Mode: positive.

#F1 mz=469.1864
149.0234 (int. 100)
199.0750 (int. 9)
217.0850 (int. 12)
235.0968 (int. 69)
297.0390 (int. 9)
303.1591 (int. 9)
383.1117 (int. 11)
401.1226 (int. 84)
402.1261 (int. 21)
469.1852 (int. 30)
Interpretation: Ion formula probably C26H29O8+. Confidence 0.76. Retention time: 394 s.
Peak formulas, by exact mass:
- 149.0234: C8H5O3+
- 199.0750: C13H11O2+
- 217.0850: C13H13O3+
- 235.0968: C13H15O4+
- 297.0390: C16H9O6+
- 303.1591: C18H23O4+
- 383.1117: C21H19O7+ (C5H10O lost)
- 401.1226: C21H21O8+ (C5H8 lost)
- 469.1852: C26H29O8+ (precursor)

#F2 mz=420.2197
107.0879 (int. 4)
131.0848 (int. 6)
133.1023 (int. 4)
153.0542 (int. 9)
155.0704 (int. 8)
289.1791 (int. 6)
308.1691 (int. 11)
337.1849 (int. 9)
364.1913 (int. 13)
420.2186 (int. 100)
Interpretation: Small ions: 131.0848 C10H11+. No confident formula. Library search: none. Retention time: 383 s.

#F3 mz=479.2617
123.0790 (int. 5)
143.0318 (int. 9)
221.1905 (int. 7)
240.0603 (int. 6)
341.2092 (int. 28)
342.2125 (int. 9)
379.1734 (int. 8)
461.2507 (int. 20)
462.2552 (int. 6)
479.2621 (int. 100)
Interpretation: C24H40NaO8+; most likely C24H40O8 as [M+Na]+. No structure assigned. Confidence 0.87. Retention time: 392 s.
Peak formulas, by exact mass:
- 123.0790: C6H12NaO+
- 143.0318: C4H8NaO4+
- 221.1905: C15H25O+
- 379.1734: C18H28NaO7+
- 461.2507: C24H38NaO7+ (H2O lost)
- 479.2621: C24H40NaO8+ (precursor)

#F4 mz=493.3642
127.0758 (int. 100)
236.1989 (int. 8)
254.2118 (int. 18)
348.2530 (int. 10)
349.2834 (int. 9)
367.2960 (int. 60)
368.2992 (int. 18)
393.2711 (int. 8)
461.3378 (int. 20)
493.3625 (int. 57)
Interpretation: C28H49N2O5+; most likely C28H48N2O5 as [M+H]+. No structure assigned. Likely class: Carboxylic acids and derivatives. Confidence 0.71. Retention time: 382 s.
Peak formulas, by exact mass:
- 127.0758: C7H11O2+
- 254.2118: C15H28NO2+
- 348.2530: C21H34NO3+
- 349.2834: C21H37N2O2+
- 367.2960: C21H39N2O3+
- 461.3378: C27H45N2O4+ (CH4O lost)
- 493.3625: C28H49N2O5+ (precursor)

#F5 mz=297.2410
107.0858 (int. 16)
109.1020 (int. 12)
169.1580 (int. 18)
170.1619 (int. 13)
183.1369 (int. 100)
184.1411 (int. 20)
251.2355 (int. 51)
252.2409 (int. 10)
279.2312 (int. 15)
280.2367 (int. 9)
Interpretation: C18H33O3+; most likely C18H32O3 as [M+H]+. No structure assigned. Confidence 0.87. Retention time: 387 s.
Peak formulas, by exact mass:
- 107.0858: C8H11+
- 109.1020: C8H13+
- 169.1580: C11H21O+
- 183.1369: C11H19O2+
- 251.2355: C17H31O+ (CH2O2 lost)
- 279.2312: C18H31O2+ (H2O lost)

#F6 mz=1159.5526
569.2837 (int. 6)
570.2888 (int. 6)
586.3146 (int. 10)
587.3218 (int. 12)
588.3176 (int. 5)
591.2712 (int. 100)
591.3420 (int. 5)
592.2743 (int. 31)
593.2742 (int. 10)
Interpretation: Ion formula probably C72H80NaO12+. This ion alone may not settle the call. Much of the strong signal is not assigned to this ion. Retention time: 366 s.

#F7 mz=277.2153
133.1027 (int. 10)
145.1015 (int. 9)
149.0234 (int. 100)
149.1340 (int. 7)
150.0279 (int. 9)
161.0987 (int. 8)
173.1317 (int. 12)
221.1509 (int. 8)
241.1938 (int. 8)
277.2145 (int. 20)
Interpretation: Ion formula probably C18H29O2+. This scan alone may not settle the call. Much of the strong signal is not assigned to this ion. Retention time: 385 s.

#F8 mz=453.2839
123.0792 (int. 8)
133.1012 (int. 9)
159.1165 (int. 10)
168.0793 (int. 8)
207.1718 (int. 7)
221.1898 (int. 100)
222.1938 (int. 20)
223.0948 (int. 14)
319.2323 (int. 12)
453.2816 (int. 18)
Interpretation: Ion formula probably C25H41O7+. This scan alone may not settle the call. Confidence 0.76. Retention time: 384 s.
Peak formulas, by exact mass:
- 133.1012: C10H13+
- 159.1165: C12H15+
- 221.1898: C15H25O+
- 223.0948: C12H15O4+
- 453.2816: C25H41O7+ (precursor)

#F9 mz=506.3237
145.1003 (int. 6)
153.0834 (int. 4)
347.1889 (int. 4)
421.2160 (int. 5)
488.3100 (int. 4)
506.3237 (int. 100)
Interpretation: Ion formula probably C30H45NNaO4+. This ion alone may not settle the call. Retention time: 380 s.

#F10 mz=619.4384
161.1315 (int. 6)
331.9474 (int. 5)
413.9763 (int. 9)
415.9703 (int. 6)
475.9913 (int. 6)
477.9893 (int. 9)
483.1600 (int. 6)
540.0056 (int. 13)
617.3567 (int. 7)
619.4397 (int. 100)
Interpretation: Ion formula C31H64NaO10+; adduct and structure open. This ion alone may not settle the call. Retention time: 404 s.

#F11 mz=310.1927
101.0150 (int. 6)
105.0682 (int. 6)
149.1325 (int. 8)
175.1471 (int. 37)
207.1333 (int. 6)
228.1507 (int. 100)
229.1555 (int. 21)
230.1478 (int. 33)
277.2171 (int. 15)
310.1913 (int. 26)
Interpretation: [M+H]+ of C18H28ClNO; probably Janthielamide, CC(C)=CC(=O)NCCC(C)C=CCC(C)C=CC=CCl or a near isomer. Likely class: Fatty Acyls. Confidence 0.76. Retention time: 381 s.
Peak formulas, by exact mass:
- 101.0150: C5H6Cl+
- 149.1325: C11H17+
- 175.1471: C13H19+
- 228.1507: C13H23ClN+ (C5H6O lost)
- 310.1913: C18H29ClNO+ (precursor)
Ranked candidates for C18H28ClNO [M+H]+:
- 0.76 Janthielamide, CC(C)=CC(=O)NCCC(C)C=CCC(C)C=CC=CCl
- 0.24 other

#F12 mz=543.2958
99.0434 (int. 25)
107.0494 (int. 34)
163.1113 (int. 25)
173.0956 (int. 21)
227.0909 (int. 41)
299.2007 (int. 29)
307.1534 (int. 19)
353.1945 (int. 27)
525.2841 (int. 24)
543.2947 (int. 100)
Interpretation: Ion formula probably C31H43O8+. Confidence 0.82. Retention time: 363 s.
Peak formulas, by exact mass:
- 99.0434: C5H7O2+
- 107.0494: C7H7O+
- 163.1113: C11H15O+
- 173.0956: C12H13O+
- 227.0909: C11H15O5+
- 299.2007: C20H27O2+
- 307.1534: C17H23O5+
- 353.1945: C19H29O6+
- 525.2841: C31H41O7+ (H2O lost)
- 543.2947: C31H43O8+ (precursor)
Ranked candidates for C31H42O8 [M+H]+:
- 0.14 COC(CCC(C)C1OC2(C=CC1C)C(C(=O)OC1COC(=O)C1)C(=O)C(C)CC2(C)C)c1cccc(O)c1
- 0.86 other

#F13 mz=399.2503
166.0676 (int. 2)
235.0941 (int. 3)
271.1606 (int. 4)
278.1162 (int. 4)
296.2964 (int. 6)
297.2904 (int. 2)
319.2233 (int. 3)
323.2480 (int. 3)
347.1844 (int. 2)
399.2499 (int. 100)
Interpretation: Ion formula C23H36NaO4+; adduct and structure open. This ion alone may not settle the call. Retention time: 395 s.

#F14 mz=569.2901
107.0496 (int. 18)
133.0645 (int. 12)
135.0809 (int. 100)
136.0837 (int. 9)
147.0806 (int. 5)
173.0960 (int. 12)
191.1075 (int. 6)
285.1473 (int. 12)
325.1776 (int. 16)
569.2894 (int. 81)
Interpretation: Tentatively CC(C)(c1ccc(O)cc1)c1ccc(OCC(O)COc2ccc(C(C)(C)c3ccc(OCC4CO4)cc3)cc2)cc1 or a related isomer (C36H40O6, [M+H]+). Likely class: Benzene and substituted derivatives. Confidence 0.51. Retention time: 363 s.
Peak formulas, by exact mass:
- 107.0496: C7H7O+
- 133.0645: C9H9O+
- 135.0809: C9H11O+
- 147.0806: C10H11O+
- 173.0960: C12H13O+
- 191.1075: C12H15O2+
- 285.1473: C18H21O3+
- 325.1776: C21H25O3+
- 569.2894: C36H41O6+ (precursor)
Ranked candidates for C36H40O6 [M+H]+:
- 0.30 CC1(C)c2ccc(cc2)OCC(O)COc2ccc(cc2)C(C)(C)c2ccc(cc2)OCC(O)COc2ccc1cc2
- 0.25 CC(C)(c1ccc(O)cc1)c1ccc(OCC(O)COc2ccc(C(C)(C)c3ccc(OCC4CO4)cc3)cc2)cc1
- 0.45 other

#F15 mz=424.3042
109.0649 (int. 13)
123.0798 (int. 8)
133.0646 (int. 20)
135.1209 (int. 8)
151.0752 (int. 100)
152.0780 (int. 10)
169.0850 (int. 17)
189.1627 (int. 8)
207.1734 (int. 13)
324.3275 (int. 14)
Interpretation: Ion formula probably C24H42NO5+. This scan alone may not settle the call. Confidence 0.82. Retention time: 388 s.
Peak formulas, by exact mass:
- 109.0649: C7H9O+
- 123.0798: C8H11O+
- 133.0646: C9H9O+
- 151.0752: C9H11O2+
- 169.0850: C9H13O3+
- 189.1627: C14H21+
- 207.1734: C14H23O+
- 324.3275: C21H42NO+ (C3O4 lost)

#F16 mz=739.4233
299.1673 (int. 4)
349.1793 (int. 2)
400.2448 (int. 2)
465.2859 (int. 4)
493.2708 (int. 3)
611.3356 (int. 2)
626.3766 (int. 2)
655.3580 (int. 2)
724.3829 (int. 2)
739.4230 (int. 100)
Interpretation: C37H64NaO13+; most likely C37H64O13 as [M+Na]+. No structure assigned. This ion alone may not settle the call. Confidence 0.74. Retention time: 408 s.
Peak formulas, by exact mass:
- 465.2859: C26H41O7+
- 611.3356: C30H52NaO11+
- 739.4230: C37H64NaO13+ (precursor)

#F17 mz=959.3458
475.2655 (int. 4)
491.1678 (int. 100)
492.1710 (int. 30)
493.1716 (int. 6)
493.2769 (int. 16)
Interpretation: Ion formula probably C52H56NaO16+. This ion alone may not settle the call. Confidence 0.74. Retention time: 394 s.

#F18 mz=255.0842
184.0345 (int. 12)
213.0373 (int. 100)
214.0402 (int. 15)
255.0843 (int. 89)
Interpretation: Likely 2-Isopropylthioxanthone, CC(C)c1ccc2sc3ccccc3c(=O)c2c1 (C16H14OS, [M+H]+). Likely class: Benzothiophenes. Confidence 0.80. Retention time: 389 s.
Peak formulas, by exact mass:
- 184.0345: C12H8S+•
- 213.0373: C13H9OS+ (C3H6 lost)
- 255.0843: C16H15OS+ (precursor)
Ranked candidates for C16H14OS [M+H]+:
- 0.80 2-Isopropylthioxanthone, CC(C)c1ccc2sc3ccccc3c(=O)c2c1
- 0.20 other

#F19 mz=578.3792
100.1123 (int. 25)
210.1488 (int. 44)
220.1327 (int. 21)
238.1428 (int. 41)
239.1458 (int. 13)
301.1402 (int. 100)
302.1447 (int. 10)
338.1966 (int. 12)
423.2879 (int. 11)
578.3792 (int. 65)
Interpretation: Ion formula probably C31H52N3O7+. This scan alone may not settle the call. Confidence 0.71. Retention time: 372 s.
Peak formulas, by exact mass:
- 100.1123: C6H14N+
- 210.1488: C12H20NO2+
- 220.1327: C13H18NO2+
- 238.1428: C13H20NO3+
- 301.1402: C13H21N2O6+
- 338.1966: C18H28NO5+
- 578.3792: C31H52N3O7+ (precursor)

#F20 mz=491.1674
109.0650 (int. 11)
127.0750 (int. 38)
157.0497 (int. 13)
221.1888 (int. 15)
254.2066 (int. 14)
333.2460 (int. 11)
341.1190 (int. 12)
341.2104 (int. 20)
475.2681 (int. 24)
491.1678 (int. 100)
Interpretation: Ion formula probably C26H28NaO8+. This ion alone may not settle the call. Retention time: 395 s.

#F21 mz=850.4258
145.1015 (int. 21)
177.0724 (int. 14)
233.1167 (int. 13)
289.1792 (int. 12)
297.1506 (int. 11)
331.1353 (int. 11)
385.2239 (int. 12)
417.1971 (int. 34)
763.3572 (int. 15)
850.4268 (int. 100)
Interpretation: Small ions: 145.1015 C11H13+. No confident formula. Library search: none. Retention time: 407 s.

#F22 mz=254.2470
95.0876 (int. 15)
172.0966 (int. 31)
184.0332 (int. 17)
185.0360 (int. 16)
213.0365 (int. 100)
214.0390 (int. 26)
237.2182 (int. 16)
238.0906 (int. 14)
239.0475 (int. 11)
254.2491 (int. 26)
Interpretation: Ion formula C16H32NO+; adduct and structure open. This scan alone may not settle the call. Much of the strong signal is not assigned to this ion. Retention time: 402 s.

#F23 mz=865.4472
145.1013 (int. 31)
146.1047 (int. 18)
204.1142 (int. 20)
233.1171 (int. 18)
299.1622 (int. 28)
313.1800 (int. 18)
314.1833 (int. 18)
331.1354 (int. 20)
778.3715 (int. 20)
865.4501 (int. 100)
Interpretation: Small ions: 145.1013 C11H13+. No confident formula. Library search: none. Retention time: 401 s.

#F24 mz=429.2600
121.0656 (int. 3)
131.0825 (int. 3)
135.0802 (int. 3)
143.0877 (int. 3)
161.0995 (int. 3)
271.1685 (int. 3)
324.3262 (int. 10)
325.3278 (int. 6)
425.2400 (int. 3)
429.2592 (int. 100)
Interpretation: Ion formula probably C24H38NaO5+. This scan alone may not settle the call. Retention time: 386 s.

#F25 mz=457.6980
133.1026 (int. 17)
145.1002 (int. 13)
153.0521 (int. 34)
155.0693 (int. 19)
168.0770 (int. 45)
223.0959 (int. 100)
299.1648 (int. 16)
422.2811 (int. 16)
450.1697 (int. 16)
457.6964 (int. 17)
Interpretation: No confident formula. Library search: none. Retention time: 365 s.

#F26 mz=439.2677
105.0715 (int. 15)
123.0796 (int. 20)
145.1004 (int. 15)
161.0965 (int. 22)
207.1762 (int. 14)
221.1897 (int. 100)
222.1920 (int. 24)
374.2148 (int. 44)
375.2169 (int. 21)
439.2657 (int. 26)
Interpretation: Small ions: 145.1004 C11H13+. No confident formula. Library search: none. Retention time: 368 s.

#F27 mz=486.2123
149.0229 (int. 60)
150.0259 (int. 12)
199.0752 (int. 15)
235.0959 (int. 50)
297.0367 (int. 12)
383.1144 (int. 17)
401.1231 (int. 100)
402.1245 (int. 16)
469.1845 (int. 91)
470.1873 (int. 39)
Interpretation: C26H32NO8+; most likely C26H28O8 as [M+NH4]+. No structure assigned. Confidence 0.75. Retention time: 395 s.
Peak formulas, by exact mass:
- 149.0229: C8H5O3+
- 199.0752: C13H11O2+
- 235.0959: C13H15O4+
- 401.1231: C21H21O8+ (C5H11N lost)
- 469.1845: C26H29O8+ (NH3 lost)
Ranked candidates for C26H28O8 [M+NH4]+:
- 0.17 CC1(C)COC(=O)c2cccc(c2)C(=O)OCC(C)(C)COC(=O)c2cccc(c2)C(=O)OC1
- 0.16 CC1(C)COC(=O)c2ccc(cc2)C(=O)OCC(C)(C)COC(=O)c2ccc(cc2)C(=O)OC1
- 0.15 O=C1OCCCCCOC(=O)c2ccc(cc2)C(=O)OCCCCCOC(=O)c2ccc1cc2
- 0.04 CC1(C)COC(=O)c2ccccc2C(=O)OCC(C)(C)COC(=O)c2ccccc2C(=O)OC1
- 0.48 other

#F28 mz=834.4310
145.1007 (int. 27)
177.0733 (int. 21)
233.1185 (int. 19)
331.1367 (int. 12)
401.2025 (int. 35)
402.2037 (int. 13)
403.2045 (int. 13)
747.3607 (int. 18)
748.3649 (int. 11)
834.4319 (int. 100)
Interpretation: Small ions: 145.1007 C11H13+. No confident formula. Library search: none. Retention time: 405 s.

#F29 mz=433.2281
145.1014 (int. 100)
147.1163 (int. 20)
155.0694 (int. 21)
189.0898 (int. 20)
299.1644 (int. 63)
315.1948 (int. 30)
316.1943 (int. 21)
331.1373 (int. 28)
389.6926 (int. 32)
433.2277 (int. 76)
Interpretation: Small ions: 147.1163 C11H15+, 145.1014 C11H13+. No confident formula. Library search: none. Retention time: 401 s.

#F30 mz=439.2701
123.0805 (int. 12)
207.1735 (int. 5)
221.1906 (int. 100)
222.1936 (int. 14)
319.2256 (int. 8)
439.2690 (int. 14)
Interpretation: Ion formula probably C24H39O7+. Confidence 0.64. Retention time: 392 s.
Peak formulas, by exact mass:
- 123.0805: C8H11O+
- 207.1735: C14H23O+
- 221.1906: C15H25O+
- 319.2256: C20H31O3+
- 439.2690: C24H39O7+ (precursor)

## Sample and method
Organism or sample type: Cyanobacteria
Acquired on: maXis
Study: Cyanobacteria Plate 32 33 34
